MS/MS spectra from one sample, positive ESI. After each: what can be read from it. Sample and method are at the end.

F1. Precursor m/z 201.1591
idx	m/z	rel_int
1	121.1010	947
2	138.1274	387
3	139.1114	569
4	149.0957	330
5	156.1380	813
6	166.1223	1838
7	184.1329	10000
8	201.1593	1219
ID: [M+H]+ of C10H20N2O2; a weak lead is decanediamide, NC(=O)CCCCCCCCC(N)=O or something close to it. Estimated probability 0.50. Observed at 2.9 min.
Peak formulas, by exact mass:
121.1010: C9H13+
139.1114: C9H15O+
156.1380: C9H18NO+
166.1223: C10H16NO+
184.1329: C10H18NO2+
201.1593: C10H21N2O2+ (precursor)
Structure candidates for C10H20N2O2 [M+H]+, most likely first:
0.38 decanediamide, NC(=O)CCCCCCCCC(N)=O
0.03 2-methylnonanediamide, CC(CCCCCCC(N)=O)C(N)=O
0.59 something else

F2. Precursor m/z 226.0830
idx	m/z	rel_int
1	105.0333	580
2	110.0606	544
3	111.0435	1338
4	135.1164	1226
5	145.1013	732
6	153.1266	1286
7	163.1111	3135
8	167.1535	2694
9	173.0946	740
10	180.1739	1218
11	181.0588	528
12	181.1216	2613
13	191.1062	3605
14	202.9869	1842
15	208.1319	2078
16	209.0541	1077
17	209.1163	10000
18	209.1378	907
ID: Fragments with one fitting formula: 145.1013 C11H13+, 110.0606 C6H8NO+. Observed at 3.1 min.

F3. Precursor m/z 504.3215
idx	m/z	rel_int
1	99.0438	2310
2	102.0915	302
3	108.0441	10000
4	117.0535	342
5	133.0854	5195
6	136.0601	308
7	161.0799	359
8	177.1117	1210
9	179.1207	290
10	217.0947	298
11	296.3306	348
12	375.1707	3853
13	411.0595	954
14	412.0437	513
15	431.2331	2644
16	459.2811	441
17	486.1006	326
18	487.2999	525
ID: Candidate ion formulas, none certain: C29H47NO4P+ 0.27. Observed at 3.1 min.

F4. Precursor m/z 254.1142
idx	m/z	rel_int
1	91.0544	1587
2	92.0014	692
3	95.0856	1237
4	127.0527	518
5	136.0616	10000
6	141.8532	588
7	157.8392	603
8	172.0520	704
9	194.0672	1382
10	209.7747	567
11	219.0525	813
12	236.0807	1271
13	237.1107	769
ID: Fragments with one fitting formula: 95.0856 C7H11+, 91.0544 C7H7+. Observed at 3.3 min.

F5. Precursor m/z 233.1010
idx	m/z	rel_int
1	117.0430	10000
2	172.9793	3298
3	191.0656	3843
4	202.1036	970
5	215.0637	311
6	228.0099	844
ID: Composition C10H17O6+; not identified further. This scan alone may not settle the call. Much of the strong signal is not assigned to this ion. Observed at 3.3 min.

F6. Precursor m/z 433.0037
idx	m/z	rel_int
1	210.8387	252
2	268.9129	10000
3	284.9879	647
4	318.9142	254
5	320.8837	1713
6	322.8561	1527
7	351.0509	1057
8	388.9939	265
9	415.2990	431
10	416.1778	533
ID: Likely inorganic or metal-containing ion. This scan alone may not settle the call. Estimated probability 0.76. Observed at 3.5 min.

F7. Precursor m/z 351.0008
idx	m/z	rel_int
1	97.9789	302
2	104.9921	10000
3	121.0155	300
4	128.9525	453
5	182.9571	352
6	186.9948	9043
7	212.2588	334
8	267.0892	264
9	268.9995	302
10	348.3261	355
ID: Likely salt cluster ion: C8H12O8Na5+. Estimated probability 0.97. Observed at 3.5 min.

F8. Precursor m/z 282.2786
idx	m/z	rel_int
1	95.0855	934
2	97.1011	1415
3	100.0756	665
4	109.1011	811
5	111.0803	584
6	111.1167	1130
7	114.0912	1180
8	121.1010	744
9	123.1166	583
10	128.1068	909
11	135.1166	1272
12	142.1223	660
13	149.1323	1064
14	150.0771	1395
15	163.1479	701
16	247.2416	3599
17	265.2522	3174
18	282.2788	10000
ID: A weak lead: FA 18:1 amide, C18H35NO, [M+H]+. Estimated probability 0.50. Observed at 3.5 min.
Peak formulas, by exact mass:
95.0855: C7H11+
97.1011: C7H13+
100.0756: C5H10NO+
109.1011: C8H13+
111.0803: C7H11O+
111.1167: C8H15+
114.0912: C6H12NO+
121.1010: C9H13+
123.1166: C9H15+
128.1068: C7H14NO+
135.1166: C10H15+
142.1223: C8H16NO+
149.1323: C11H17+
247.2416: C18H31+
265.2522: C18H33O+
282.2788: C18H36NO+ (precursor)

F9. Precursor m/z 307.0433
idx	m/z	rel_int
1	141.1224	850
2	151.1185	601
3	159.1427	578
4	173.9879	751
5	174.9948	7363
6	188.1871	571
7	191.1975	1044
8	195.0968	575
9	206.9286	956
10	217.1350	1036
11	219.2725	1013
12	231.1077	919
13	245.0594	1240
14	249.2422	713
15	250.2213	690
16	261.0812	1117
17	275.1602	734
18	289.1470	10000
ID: Best ion formula, uncertain: C14H11O8+. This scan alone may not settle the call. Much of the strong signal is not assigned to this ion. Observed at 3.6 min.

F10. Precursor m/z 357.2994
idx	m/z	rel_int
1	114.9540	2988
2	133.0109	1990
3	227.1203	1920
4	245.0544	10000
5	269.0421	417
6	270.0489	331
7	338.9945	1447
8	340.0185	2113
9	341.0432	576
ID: Best ion formula, uncertain: C21H41O4+. This scan alone may not settle the call. Much of the strong signal is not assigned to this ion. Observed at 3.7 min.

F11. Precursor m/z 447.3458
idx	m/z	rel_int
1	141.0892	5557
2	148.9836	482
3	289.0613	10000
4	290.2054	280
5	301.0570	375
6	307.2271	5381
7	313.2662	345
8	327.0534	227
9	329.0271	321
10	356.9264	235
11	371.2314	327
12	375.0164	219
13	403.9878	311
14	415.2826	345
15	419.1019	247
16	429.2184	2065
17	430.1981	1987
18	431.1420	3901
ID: Best ion formula, uncertain: C28H47O4+. Much of the strong signal is not assigned to this ion. Observed at 3.8 min.

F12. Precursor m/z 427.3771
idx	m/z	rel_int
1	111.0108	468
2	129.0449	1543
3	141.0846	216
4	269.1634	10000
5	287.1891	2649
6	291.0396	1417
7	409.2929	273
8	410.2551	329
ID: Composition C26H51O4+; not identified further. This scan alone may not settle the call. Much of the strong signal is not assigned to this ion. Observed at 3.8 min.

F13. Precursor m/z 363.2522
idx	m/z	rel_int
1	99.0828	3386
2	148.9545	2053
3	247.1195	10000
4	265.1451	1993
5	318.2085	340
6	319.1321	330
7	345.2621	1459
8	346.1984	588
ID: Best ion formula, uncertain: C22H35O4+. This scan alone may not settle the call. Much of the strong signal is not assigned to this ion. Observed at 3.8 min.

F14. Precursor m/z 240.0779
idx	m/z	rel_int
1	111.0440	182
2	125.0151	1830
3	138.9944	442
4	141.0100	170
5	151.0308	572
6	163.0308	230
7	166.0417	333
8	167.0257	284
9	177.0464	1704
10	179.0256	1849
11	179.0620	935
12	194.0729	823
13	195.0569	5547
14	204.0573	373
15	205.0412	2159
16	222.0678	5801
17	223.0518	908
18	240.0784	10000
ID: Likely Hydroxynorketamine, NC1(c2ccccc2Cl)CCCC(O)C1=O (C12H14ClNO2, [M+H]+). Class: Benzene and substituted derivatives. Estimated probability 0.72. Observed at 3.8 min.
Peak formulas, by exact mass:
125.0151: C7H6Cl+ chlorobenzyl
138.9944: C7H4ClO+
151.0308: C9H8Cl+
166.0417: C9H9ClN+
167.0257: C9H8ClO+
177.0464: C11H10Cl+
179.0256: C10H8ClO+
179.0620: C11H12Cl+
194.0729: C11H13ClN+
195.0569: C11H12ClO+
204.0573: C12H11ClN+
205.0412: C12H10ClO+
222.0678: C12H13ClNO+
223.0518: C12H12ClO2+
240.0784: C12H15ClNO2+ (precursor)
Structure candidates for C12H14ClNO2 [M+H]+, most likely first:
0.72 Hydroxynorketamine, NC1(c2ccccc2Cl)CCCC(O)C1=O
0.05 2-amino-2-(2-chlorophenyl)-5-hydroxycyclohexan-1-one, NC1(c2ccccc2Cl)CCC(O)CC1=O
0.23 something else

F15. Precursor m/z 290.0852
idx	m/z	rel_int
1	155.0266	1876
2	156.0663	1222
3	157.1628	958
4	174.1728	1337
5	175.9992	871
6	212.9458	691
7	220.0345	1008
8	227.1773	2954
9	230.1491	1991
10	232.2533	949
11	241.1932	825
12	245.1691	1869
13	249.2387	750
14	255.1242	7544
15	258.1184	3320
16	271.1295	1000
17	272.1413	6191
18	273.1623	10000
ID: Composition C10H13N5NaO4+; not identified further. This ion alone may not settle the call. Much of the strong signal is not assigned to this ion. Observed at 3.9 min.

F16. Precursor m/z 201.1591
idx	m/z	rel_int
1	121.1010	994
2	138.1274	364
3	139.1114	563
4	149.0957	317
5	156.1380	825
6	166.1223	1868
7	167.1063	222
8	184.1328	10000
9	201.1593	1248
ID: [M+H]+ of C10H20N2O2; a weak lead is decanediamide, NC(=O)CCCCCCCCC(N)=O or something close to it. Estimated probability 0.50. Observed at 3.9 min.
Peak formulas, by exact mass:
121.1010: C9H13+
139.1114: C9H15O+
156.1380: C9H18NO+
166.1223: C10H16NO+
184.1328: C10H18NO2+
201.1593: C10H21N2O2+ (precursor)
Structure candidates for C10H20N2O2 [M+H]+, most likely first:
0.37 decanediamide, NC(=O)CCCCCCCCC(N)=O
0.03 2-methylnonanediamide, CC(CCCCCCC(N)=O)C(N)=O
0.60 something else

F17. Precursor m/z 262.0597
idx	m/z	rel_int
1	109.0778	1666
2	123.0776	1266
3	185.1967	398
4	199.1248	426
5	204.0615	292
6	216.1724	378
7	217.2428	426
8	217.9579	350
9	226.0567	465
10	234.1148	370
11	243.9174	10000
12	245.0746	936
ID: Composition C12H14ClNNaO2+; not identified further. This ion alone may not settle the call. Much of the strong signal is not assigned to this ion. Observed at 4.1 min.

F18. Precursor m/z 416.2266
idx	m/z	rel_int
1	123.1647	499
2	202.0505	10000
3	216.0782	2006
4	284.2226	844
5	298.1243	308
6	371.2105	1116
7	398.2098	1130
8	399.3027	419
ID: Likely formula C20H33NO8 ([M+H]+, ion C20H34NO8+). This scan alone may not settle the call. Estimated probability 0.79. Observed at 4.1 min.
Peak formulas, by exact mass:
202.0505: C11H8NO3+
216.0782: C13H12O3+•
284.2226: C16H30NO3+
Structure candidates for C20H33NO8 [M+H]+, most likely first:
0.15 COC(=O)CCC(=O)OC1CC(C)(C)N(CCOC(=O)CCC(=O)O)C(C)(C)C1 (in silico)
0.85 something else

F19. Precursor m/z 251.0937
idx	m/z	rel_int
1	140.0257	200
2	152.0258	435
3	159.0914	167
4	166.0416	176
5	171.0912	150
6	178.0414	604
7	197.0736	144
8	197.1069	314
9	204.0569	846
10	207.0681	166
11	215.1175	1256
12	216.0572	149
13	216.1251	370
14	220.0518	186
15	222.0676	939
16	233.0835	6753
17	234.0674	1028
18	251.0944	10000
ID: Likely formula C13H15ClN2O ([M+H]+, ion C13H16ClN2O+). Estimated probability 0.86. Observed at 4.1 min.
Peak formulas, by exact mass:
152.0258: C8H7ClN+
178.0414: C10H9ClN+
197.1069: C13H13N2+
204.0569: C12H11ClN+
215.1175: C13H15N2O+
222.0676: C12H13ClNO+
233.0835: C13H14ClN2+
234.0674: C13H13ClNO+
251.0944: C13H16ClN2O+ (precursor)

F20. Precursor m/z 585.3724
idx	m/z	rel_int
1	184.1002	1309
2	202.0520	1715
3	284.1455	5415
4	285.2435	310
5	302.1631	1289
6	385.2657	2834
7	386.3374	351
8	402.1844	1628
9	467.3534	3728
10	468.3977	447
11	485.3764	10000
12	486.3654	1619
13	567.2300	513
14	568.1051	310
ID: Best ion formula, uncertain: C30H53N2O9+. This scan alone may not settle the call. Observed at 4.2 min.

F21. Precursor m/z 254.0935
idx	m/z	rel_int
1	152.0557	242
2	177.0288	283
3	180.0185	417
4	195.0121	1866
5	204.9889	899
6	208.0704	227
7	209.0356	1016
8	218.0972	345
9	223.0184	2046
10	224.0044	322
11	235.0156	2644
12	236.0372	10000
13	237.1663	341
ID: Composition C13H17ClNO2+; not identified further. This scan alone may not settle the call. Much of the strong signal is not assigned to this ion. Observed at 4.2 min.

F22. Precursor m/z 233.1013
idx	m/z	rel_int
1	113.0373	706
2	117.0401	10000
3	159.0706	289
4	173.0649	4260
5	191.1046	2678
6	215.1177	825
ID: Composition C10H17O6+; not identified further. This scan alone may not settle the call. Observed at 4.3 min.

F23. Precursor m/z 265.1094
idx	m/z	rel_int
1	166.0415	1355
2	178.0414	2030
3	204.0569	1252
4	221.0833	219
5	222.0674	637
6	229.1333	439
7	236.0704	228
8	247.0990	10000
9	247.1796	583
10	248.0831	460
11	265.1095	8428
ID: Best ion formula, uncertain: C14H18ClN2O+. Estimated probability 0.82. Observed at 4.4 min.
Peak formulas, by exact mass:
166.0415: C9H9ClN+
178.0414: C10H9ClN+
204.0569: C12H11ClN+
222.0674: C12H13ClNO+
229.1333: C14H17N2O+
247.0990: C14H16ClN2+
248.0831: C14H15ClNO+
265.1095: C14H18ClN2O+ (precursor)

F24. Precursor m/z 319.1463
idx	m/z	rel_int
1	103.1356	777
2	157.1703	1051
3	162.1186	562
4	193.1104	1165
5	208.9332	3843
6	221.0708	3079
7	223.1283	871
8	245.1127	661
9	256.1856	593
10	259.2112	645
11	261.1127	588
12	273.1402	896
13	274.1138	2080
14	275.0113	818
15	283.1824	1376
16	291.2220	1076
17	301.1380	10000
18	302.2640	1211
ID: Mass differences fit H2O to 301.1380. Observed at 4.5 min.

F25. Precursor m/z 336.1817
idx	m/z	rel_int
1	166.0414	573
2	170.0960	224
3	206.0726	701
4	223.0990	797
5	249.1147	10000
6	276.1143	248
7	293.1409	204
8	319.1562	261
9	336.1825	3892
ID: Likely formula C18H26ClN3O ([M+H]+, ion C18H27ClN3O+). Estimated probability 0.86. Observed at 4.5 min.
Peak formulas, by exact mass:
166.0414: C9H9ClN+
206.0726: C12H13ClN+
223.0990: C12H16ClN2+
249.1147: C14H18ClN2+
336.1825: C18H27ClN3O+ (precursor)

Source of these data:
Organism: Mus musculus
Instrument: LTQ Orbitrap Velos
Preparation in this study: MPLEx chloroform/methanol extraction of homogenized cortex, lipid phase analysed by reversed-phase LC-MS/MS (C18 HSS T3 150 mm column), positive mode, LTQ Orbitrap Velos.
Run details: extract: MPLEx chloroform/methanol, lipid phase; strain: C57BL/6J; material: brain cortex; treatment: mock (PBS); time: 1 days; method: LC-MS/MS lipidomics, positive mode, C18 150 mm
Data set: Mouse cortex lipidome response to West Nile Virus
